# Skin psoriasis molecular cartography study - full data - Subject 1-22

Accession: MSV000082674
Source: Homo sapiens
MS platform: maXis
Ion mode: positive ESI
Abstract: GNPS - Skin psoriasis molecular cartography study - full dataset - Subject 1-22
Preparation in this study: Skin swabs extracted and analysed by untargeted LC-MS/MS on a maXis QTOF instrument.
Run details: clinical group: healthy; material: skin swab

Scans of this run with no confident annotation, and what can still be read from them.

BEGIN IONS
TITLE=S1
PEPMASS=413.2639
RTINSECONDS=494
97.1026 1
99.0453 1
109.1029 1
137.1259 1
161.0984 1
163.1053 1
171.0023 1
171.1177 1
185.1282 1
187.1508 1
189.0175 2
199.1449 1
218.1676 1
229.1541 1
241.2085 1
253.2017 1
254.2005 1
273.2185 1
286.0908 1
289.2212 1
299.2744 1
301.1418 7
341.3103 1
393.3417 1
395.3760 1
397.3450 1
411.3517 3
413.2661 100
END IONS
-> Tentatively Dioctyl Phthalate, CCCCCCCCOC(=O)c1ccccc1C(=O)OCCCCCCCC or a related isomer (C24H38O4, [M+Na]+).

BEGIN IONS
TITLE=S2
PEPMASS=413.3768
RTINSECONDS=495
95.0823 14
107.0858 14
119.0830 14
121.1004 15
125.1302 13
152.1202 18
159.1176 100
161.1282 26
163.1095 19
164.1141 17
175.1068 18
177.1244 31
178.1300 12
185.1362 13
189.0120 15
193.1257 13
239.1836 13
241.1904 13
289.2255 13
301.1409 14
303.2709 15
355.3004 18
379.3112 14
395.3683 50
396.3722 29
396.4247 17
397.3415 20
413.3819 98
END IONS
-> Composition C29H49O+; not identified further.

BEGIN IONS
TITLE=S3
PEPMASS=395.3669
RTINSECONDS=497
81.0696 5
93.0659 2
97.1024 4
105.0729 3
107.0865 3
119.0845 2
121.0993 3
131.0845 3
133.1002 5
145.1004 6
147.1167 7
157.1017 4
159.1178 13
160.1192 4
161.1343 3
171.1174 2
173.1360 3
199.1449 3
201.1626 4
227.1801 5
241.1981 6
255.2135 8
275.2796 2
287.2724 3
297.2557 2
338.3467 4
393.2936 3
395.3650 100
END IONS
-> Ion formula probably C29H47+. Confidence 0.80.
Assigned peaks: 395.3650: C29H47+ precursor; 297.2557: C22H33+ loss of C7H14; 287.2724: C21H35+; 227.1801: C17H23+; 201.1626: C15H21+; 171.1174: C13H15+; 159.1178: C12H15+; 157.1017: C12H13+; 147.1167: C11H15+; 145.1004: C11H13+; 133.1002: C10H13+; 131.0845: C10H11+; 119.0845: C9H11+; 107.0865: C8H11+; 81.0696: C6H9+

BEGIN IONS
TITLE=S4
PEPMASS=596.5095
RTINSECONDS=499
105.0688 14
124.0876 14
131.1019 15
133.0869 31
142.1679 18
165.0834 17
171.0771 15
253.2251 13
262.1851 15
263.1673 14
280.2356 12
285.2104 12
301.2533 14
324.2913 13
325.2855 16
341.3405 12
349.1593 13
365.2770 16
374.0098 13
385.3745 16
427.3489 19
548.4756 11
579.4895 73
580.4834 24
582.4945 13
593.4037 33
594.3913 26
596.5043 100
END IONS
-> Ion formula probably C32H70NO8+. This scan alone may not settle the call.

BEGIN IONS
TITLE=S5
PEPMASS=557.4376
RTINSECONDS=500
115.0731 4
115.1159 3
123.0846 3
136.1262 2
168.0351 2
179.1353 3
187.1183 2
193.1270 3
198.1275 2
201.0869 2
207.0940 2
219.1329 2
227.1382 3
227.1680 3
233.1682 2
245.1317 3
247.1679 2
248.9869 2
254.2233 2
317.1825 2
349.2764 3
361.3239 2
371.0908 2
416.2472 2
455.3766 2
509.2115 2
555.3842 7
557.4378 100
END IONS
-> Ion formula probably C30H62NaO7+. Another ion of the same compound would help confirm this.

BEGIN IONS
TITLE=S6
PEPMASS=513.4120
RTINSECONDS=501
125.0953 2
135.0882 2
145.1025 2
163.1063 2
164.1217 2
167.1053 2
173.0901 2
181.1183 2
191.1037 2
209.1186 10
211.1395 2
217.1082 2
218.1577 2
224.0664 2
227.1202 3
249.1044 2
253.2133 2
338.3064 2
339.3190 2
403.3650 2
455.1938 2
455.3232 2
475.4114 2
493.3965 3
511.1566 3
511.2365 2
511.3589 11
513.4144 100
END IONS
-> Ion formula probably C28H58NaO6+. Another ion of the same compound would help confirm this.

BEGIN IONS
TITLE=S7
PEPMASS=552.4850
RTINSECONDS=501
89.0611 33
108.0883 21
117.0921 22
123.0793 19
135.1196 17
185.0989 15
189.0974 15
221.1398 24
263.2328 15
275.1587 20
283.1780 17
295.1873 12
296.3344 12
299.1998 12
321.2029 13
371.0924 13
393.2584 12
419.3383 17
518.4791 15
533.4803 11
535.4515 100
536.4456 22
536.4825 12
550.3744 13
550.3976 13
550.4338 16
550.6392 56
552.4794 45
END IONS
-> Ion formula probably C30H66NO7+. This scan alone may not settle the call.

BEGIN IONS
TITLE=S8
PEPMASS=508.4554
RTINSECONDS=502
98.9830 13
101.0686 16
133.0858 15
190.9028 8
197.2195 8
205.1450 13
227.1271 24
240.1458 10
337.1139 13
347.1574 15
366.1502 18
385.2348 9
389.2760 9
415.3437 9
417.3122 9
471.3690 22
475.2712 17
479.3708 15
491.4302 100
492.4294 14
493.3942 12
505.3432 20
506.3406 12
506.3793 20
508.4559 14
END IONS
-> Ion formula probably C28H62NO6+. This scan alone may not settle the call.

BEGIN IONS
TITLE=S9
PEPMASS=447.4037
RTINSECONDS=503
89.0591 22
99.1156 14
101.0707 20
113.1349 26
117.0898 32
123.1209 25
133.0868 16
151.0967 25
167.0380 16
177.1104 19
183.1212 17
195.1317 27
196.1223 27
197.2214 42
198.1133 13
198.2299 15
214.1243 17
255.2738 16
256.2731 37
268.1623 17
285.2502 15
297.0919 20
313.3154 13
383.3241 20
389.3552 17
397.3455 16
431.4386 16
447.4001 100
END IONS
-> Ion formula probably C26H55O5+. This scan alone may not settle the call. Much of the strong signal is not assigned to this ion.

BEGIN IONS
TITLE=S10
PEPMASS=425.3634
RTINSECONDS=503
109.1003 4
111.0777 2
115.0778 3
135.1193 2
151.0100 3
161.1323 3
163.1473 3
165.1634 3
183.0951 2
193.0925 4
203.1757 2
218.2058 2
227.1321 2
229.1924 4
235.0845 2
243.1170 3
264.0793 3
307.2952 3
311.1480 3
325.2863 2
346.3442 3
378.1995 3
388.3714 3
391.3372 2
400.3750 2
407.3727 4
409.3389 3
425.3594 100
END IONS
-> Small ions: 165.1634 C12H21+, 161.1323 C12H17+.

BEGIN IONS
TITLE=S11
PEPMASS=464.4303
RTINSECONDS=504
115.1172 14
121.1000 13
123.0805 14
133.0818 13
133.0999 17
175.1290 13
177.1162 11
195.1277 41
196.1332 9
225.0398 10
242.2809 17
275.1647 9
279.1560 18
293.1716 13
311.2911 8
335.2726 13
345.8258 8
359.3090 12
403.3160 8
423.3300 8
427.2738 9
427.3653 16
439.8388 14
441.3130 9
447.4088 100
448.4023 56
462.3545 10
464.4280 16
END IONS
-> Ion formula probably C26H58NO5+.

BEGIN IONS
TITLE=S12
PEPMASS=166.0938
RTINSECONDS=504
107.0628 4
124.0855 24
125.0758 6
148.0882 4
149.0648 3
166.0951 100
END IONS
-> Ion formula probably C6H13N3NaO+. This scan alone may not settle the call.

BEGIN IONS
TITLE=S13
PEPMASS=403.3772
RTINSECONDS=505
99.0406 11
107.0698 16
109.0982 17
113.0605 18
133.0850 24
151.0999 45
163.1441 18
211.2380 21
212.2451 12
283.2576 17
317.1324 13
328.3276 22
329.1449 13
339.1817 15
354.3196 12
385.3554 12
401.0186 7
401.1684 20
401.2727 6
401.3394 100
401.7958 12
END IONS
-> Ion formula probably C24H51O4+. Much of the strong signal is not assigned to this ion.

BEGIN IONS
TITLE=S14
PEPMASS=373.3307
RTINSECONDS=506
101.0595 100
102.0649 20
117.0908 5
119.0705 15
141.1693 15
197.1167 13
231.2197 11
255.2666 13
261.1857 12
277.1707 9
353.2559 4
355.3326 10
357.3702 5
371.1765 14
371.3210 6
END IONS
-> Ion formula probably C22H45O4+. Confidence 0.80.
Assigned peaks: 255.2666: C17H35O+; 119.0705: C5H11O3+; 117.0908: C6H13O2+; 101.0595: C5H9O2+

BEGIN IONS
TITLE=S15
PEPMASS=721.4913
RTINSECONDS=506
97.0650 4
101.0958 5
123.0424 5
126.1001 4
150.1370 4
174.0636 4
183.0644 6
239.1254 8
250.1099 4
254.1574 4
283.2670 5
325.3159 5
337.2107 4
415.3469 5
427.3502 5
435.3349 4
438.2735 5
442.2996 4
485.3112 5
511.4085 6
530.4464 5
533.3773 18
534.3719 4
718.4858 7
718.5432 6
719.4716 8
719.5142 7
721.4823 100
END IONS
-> Ion formula probably C39H70NaO10+. Another ion of the same compound would help confirm this.

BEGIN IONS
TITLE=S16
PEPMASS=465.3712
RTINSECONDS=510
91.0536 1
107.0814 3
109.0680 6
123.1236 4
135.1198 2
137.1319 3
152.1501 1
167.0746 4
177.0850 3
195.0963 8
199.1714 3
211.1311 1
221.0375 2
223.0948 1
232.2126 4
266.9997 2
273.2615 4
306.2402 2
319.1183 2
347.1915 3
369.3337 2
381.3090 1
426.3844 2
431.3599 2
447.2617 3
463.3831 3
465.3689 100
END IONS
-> Ion formula probably C30H50NaO2+. Another ion of the same compound would help confirm this.

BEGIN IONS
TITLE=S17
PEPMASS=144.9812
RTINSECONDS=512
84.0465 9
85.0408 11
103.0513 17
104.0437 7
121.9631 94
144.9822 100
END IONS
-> Ion formula probably C2H7ClO3P+. Much of the strong signal is not assigned to this ion.

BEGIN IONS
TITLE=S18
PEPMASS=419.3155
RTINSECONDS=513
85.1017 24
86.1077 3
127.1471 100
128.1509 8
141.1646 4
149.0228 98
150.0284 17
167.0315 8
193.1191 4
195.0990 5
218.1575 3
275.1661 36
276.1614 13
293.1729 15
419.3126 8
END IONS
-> Ion C26H43O4+, likely [M+H]+ of C26H42O4; structure open. This scan alone may not settle the call. Confidence 0.92.
Assigned peaks: 419.3126: C26H43O4+ precursor; 293.1729: C17H25O4+; 275.1661: C17H23O3+; 149.0228: C8H5O3+; 127.1471: C9H19+; 85.1017: C6H13+
Possible structures for C26H42O4 [M+H]+ (probability): Diisononyl phthalate, CC(C)CCCCCCOC(=O)c1ccccc1C(=O)OCCCCCCC(C)C: 30%; bis(4,6-dimethylheptan-2-yl) benzene-1,2-dicarboxylate, CC(C)CC(C)CC(C)OC(=O)c1ccccc1C(=O)OC(C)CC(C)CC(C)C: 10%; Di(2,6-dimethyl-4-heptyl) phthalate, CC(C)CC(CC(C)C)OC(=O)c1ccccc1C(=O)OC(CC(C)C)CC(C)C: 10%; Di(2-nonyl) phthalate, CCCCCCCC(C)OC(=O)c1ccccc1C(=O)OC(C)CCCCCCC: 5%; Bis(3,5,5-trimethylhexyl) phthalate, CC(CCOC(=O)c1ccccc1C(=O)OCCC(C)CC(C)(C)C)CC(C)(C)C: 4%; not listed: 41%

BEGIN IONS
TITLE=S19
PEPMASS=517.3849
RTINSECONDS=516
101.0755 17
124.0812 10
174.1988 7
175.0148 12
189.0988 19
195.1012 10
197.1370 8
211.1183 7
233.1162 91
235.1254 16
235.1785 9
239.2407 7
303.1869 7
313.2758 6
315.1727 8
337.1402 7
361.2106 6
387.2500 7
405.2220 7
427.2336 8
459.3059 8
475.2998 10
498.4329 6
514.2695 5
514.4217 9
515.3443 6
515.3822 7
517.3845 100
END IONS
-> Ion formula probably C32H53O5+. This scan alone may not settle the call. Confidence 0.73.
Assigned peaks: 517.3845: C32H53O5+ precursor; 387.2500: C24H35O4+; 313.2758: C19H37O3+; 233.1162: C14H17O3+; 195.1012: C11H15O3+
